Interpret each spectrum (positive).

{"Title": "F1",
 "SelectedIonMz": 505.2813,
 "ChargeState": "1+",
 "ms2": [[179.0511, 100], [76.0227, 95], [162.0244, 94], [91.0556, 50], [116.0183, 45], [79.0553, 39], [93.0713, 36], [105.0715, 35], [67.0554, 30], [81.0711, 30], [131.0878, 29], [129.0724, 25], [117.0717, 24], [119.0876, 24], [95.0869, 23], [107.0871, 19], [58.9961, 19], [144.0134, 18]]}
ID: Small ions: 95.0869 C7H11+, 81.0711 C6H9+, 79.0553 C6H7+, 67.0554 C5H7+. RT = 390 s

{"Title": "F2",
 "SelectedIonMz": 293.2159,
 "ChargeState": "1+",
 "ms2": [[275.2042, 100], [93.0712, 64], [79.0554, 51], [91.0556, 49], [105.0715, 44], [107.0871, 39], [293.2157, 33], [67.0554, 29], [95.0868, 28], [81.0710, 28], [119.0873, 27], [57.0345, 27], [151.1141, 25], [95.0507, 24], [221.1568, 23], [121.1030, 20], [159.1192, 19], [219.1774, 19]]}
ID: Losses from the precursor: H2O to 275.2042. Small ions: 93.0712 C7H9+, 91.0556 C7H7+, 81.0710 C6H9+, 79.0554 C6H7+, 67.0554 C5H7+, 57.0345 C3H5O+. RT = 387 s

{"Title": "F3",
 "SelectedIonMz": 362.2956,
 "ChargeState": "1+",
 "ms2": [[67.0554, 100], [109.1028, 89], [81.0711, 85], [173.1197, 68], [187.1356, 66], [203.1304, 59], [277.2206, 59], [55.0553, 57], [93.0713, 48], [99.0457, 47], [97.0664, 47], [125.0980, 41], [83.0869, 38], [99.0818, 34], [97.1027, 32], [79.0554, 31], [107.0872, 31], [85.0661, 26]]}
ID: Small ions: 99.0818 C6H11O+, 85.0661 C5H9O+, 83.0869 C6H11+, 81.0711 C6H9+, 79.0554 C6H7+, 67.0554 C5H7+, 55.0553 C4H7+. RT = 388 s

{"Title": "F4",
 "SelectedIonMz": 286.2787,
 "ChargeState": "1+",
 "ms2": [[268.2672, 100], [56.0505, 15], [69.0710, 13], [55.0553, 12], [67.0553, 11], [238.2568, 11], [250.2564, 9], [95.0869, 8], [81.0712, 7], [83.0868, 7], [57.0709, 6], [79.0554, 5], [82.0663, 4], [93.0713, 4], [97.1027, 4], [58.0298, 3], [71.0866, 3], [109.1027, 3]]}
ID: Losses from the precursor: H2O to 268.2672. Small ions: 83.0868 C6H11+, 81.0712 C6H9+, 79.0554 C6H7+, 69.0710 C5H9+, 67.0553 C5H7+, 57.0709 C4H9+, 56.0505 C3H6N+, 55.0553 C4H7+. RT = 390 s

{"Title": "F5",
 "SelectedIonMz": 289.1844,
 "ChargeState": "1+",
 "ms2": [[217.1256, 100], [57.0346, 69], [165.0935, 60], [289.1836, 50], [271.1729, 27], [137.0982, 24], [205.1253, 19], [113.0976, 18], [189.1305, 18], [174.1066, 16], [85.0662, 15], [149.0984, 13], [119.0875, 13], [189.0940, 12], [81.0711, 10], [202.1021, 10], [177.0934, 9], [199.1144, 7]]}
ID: Losses from the precursor: H2O to 271.1729. Small ions: 81.0711 C6H9+, 57.0346 C3H5O+. Tentative formulas, best first: C15H29O3S+, score 0.36. RT = 391 s

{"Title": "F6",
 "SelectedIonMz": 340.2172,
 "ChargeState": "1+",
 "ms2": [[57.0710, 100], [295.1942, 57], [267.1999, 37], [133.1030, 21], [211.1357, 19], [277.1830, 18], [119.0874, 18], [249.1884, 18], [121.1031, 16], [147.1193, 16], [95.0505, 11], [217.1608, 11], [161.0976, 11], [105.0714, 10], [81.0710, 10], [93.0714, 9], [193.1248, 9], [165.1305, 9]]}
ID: Losses from the precursor: CH3NO to 295.1942. Small ions: 95.0505 C6H7O+, 81.0710 C6H9+, 57.0710 C4H9+. RT = 391 s

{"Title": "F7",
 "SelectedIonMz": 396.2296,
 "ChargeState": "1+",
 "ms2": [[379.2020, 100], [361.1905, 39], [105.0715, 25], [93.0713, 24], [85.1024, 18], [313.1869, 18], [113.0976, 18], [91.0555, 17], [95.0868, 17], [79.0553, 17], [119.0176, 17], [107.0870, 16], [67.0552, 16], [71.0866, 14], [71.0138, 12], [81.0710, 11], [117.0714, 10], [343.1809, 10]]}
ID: Losses from the precursor: NH3 to 379.2020, H2O + NH3 to 361.1905. Small ions: 95.0868 C7H11+, 91.0555 C7H7+, 85.1024 C6H13+, 81.0710 C6H9+, 79.0553 C6H7+, 71.0866 C5H11+, 71.0138 C3H3O2+, 67.0552 C5H7+. RT = 391 s

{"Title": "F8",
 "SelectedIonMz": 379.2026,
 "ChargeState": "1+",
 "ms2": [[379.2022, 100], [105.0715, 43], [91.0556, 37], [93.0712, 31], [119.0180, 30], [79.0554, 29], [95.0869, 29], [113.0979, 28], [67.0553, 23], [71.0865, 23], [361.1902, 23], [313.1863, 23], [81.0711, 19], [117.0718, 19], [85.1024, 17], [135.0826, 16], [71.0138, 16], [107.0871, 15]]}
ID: Tentative composition C23H27N2O3+. Another ion of the same compound would help confirm this. RT = 390 s

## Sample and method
Source: Mus musculus
Acquired on: Q Exactive
Project: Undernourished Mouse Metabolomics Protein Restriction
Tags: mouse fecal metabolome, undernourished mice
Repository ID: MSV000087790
